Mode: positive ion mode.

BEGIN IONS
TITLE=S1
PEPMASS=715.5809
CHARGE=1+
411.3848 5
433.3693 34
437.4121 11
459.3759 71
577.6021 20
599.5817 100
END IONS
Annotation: Ion formula C43H80NaO6+; adduct and structure open. A better scan would help confirm this. tR 65.0 min.

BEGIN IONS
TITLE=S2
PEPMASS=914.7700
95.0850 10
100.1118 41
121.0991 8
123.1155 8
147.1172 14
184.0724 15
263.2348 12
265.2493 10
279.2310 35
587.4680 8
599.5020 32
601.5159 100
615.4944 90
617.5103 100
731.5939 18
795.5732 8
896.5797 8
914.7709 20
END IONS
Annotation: Fragments with one fitting formula: 123.1155 C9H15+, 100.1118 C6H14N+, 95.0850 C7H11+. tR 65.2 min.

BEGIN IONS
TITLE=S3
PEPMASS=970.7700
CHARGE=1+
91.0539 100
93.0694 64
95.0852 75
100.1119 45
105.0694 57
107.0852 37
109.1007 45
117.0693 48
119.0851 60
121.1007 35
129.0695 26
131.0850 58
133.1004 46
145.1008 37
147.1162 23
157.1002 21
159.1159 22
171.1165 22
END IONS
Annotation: Fragments with one fitting formula: 171.1165 C13H15+, 159.1159 C12H15+, 157.1002 C12H13+, 147.1162 C11H15+, 145.1008 C11H13+, 133.1004 C10H13+, 131.0850 C10H11+, 129.0695 C10H9+, 121.1007 C9H13+, 119.0851 C9H11+, 117.0693 C9H9+, 109.1007 C8H13+, 107.0852 C8H11+, 105.0694 C8H9+, 100.1119 C6H14N+, 95.0852 C7H11+, 93.0694 C7H9+, 91.0539 C7H7+. tR 67.9 min.

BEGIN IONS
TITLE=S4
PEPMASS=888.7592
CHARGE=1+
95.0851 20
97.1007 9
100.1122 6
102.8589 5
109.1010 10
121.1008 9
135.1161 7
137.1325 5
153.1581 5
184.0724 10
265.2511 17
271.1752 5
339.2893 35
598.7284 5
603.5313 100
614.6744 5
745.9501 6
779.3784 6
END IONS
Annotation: Fragments with one fitting formula: 135.1161 C10H15+, 121.1008 C9H13+, 109.1010 C8H13+, 100.1122 C6H14N+, 97.1007 C7H13+, 95.0851 C7H11+. tR 67.9 min.

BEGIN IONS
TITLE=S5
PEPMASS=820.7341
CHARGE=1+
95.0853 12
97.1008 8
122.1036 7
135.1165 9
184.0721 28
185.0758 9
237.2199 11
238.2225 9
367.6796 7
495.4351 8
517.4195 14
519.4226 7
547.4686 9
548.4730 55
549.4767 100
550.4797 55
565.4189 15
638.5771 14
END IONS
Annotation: Ion formula C51H98NO6+; adduct and structure open. tR 67.6 min.

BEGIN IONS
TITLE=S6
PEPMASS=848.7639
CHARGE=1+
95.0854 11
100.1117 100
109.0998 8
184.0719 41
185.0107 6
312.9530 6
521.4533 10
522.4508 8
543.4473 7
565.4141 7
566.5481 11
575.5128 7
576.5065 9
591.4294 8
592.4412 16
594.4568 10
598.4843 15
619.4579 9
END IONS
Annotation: Fragments with one fitting formula: 100.1117 C6H14N+, 95.0854 C7H11+. tR 67.7 min.

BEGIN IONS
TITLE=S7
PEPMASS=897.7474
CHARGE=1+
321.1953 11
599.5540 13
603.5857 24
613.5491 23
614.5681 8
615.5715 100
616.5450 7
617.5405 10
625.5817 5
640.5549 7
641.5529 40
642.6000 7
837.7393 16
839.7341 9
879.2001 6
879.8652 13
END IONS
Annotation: Best ion formula, uncertain: C55H102NaO7+. tR 66.0 min.
Fragment ions: m/z 615.5715 C41H75O3+; m/z 613.5491 C39H74NaO3+

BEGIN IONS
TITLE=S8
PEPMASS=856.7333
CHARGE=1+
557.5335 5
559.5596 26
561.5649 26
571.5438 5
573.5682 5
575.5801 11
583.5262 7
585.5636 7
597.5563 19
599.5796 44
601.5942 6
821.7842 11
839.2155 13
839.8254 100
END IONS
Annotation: Best ion formula, uncertain: C54H98NO6+. Much of the strong signal is not assigned to this ion. tR 67.9 min.

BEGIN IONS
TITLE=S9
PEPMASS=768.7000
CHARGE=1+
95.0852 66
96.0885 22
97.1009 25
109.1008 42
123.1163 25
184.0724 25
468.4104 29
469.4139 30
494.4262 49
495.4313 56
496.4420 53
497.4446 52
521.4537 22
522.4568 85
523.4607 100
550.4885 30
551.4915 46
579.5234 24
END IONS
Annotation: Fragments with one fitting formula: 123.1163 C9H15+, 109.1008 C8H13+, 97.1009 C7H13+, 95.0852 C7H11+. tR 67.5 min.

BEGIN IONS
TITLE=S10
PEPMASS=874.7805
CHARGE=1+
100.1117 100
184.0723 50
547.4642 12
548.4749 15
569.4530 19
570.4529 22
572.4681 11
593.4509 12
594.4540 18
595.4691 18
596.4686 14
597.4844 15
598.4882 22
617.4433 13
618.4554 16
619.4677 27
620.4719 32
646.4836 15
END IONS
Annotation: Fragments with one fitting formula: 100.1117 C6H14N+. tR 67.7 min.

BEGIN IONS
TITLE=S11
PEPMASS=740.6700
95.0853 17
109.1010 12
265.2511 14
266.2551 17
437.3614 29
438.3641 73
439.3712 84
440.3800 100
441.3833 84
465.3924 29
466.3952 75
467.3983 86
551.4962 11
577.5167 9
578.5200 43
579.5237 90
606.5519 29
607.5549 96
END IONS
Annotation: Fragments with one fitting formula: 109.1010 C8H13+, 95.0853 C7H11+. tR 66.5 min.

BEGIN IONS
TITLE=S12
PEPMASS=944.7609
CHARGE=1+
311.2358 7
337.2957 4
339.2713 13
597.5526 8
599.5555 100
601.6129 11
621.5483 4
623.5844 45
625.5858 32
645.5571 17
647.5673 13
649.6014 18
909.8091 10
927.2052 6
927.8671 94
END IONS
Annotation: Ion formula C61H102NO6+; adduct and structure open. A better scan would help confirm this. tR 68.0 min.

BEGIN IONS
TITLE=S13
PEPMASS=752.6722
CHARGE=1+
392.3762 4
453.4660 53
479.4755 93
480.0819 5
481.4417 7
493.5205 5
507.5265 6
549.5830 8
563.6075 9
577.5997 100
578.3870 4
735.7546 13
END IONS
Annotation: Ion formula C46H90NO6+; adduct and structure open. A better scan would help confirm this. tR 67.0 min.

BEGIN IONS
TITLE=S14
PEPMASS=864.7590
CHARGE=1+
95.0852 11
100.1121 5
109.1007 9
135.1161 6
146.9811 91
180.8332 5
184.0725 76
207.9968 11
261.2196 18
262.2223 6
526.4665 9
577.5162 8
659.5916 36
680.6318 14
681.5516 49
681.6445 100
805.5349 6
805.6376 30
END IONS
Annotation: Fragments with one fitting formula: 135.1161 C10H15+, 109.1007 C8H13+, 100.1121 C6H14N+, 95.0852 C7H11+. tR 65.3 min.

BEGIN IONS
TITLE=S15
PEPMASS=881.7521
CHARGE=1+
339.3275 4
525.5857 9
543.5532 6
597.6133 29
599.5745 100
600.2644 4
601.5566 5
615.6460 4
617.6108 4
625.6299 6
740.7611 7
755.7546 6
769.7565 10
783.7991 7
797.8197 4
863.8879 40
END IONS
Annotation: C57H101O6+; most likely C57H100O6 as [M+H]+. No structure assigned. A better scan would help confirm this. Confidence 0.88. tR 65.4 min.
Fragment ions: m/z 769.7565 C56H97+; m/z 599.5745 C41H75O2+; m/z 597.6133 C39H81O3+

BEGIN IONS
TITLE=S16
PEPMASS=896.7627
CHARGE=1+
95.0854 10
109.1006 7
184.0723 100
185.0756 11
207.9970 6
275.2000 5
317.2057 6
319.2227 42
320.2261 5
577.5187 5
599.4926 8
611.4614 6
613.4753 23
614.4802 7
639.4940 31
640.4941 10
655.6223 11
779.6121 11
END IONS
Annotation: Fragments with one fitting formula: 109.1006 C8H13+, 95.0854 C7H11+. tR 67.3 min.

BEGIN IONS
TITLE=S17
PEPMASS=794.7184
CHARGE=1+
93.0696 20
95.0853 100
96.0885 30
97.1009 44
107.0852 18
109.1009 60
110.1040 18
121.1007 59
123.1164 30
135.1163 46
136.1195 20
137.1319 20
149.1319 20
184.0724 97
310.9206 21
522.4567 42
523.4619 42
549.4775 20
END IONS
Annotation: Fragments with one fitting formula: 149.1319 C11H17+, 137.1319 C10H17+, 135.1163 C10H15+, 123.1164 C9H15+, 121.1007 C9H13+, 109.1009 C8H13+, 107.0852 C8H11+, 97.1009 C7H13+, 95.0853 C7H11+, 93.0696 C7H9+. tR 67.5 min.

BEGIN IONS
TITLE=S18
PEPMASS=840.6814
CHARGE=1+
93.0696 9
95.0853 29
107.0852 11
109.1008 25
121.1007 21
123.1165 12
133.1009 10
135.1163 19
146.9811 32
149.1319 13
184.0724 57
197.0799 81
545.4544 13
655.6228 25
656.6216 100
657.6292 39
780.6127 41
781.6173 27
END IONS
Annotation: A weak lead: PE 44:1, C49H96NO8P, [M+H-H2O]+. A better scan would help confirm this. Confidence 0.65. tR 66.1 min.
Fragment ions: m/z 545.4544 C35H61O4+; m/z 197.0799 C10H13O4+; m/z 184.0724 C5H15NO4P+; m/z 149.1319 C11H17+; m/z 135.1163 C10H15+; m/z 133.1009 C10H13+; m/z 123.1165 C9H15+; m/z 121.1007 C9H13+; m/z 109.1008 C8H13+; m/z 107.0852 C8H11+; m/z 95.0853 C7H11+; m/z 93.0696 C7H9+

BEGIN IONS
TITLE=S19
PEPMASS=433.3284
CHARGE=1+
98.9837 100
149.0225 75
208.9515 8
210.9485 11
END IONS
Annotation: Best ion formula, uncertain: C27H45O4+. Much of the strong signal is not assigned to this ion. tR 65.4 min.

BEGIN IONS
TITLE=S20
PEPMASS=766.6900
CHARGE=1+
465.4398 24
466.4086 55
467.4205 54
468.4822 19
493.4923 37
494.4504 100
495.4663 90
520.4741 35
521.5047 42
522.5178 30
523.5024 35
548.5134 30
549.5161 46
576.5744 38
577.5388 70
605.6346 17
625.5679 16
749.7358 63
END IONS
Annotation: Ion formula C47H92NO6+; adduct and structure open. A better scan would help confirm this. tR 66.4 min.

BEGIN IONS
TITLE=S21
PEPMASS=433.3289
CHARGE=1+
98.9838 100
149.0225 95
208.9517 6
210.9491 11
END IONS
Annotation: Best ion formula, uncertain: C27H45O4+. Much of the strong signal is not assigned to this ion. tR 66.9 min.

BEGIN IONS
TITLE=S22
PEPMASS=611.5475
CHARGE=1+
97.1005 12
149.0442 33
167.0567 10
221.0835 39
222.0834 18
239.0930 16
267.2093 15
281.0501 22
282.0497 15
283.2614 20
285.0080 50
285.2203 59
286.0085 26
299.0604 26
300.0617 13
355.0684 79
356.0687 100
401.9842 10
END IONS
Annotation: Fragments with one fitting formula: 97.1005 C7H13+. tR 66.6 min.

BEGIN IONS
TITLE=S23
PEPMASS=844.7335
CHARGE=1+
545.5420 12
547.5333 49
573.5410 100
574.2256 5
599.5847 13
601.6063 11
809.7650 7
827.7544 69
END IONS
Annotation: Ion formula C53H98NO6+; adduct and structure open. A better scan would help confirm this. tR 68.0 min.

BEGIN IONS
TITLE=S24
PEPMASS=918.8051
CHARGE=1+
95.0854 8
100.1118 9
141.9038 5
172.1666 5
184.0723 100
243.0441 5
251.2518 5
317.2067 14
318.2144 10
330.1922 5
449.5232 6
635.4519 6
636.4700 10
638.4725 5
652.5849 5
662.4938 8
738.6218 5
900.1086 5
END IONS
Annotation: Fragments with one fitting formula: 100.1118 C6H14N+, 95.0854 C7H11+. tR 65.0 min.

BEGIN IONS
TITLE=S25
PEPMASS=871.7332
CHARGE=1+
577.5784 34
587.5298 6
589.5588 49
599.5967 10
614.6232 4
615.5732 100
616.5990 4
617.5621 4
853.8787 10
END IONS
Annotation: Best ion formula, uncertain: C53H100NaO7+. A better scan would help confirm this. tR 65.8 min.

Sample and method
Organism: Mus musculus
Mass spectrometer: LTQ Orbitrap Velos
Preparation in this study: MPLEx chloroform/methanol extraction of homogenized lung; lipid (organic) phase analyzed by LC-MS/MS on LTQ Orbitrap Velos, positive mode.
Sample metadata: material: lung; method: lipidomics LC-MS/MS positive mode, LTQ Orbitrap Velos; time: 1 days
Dataset: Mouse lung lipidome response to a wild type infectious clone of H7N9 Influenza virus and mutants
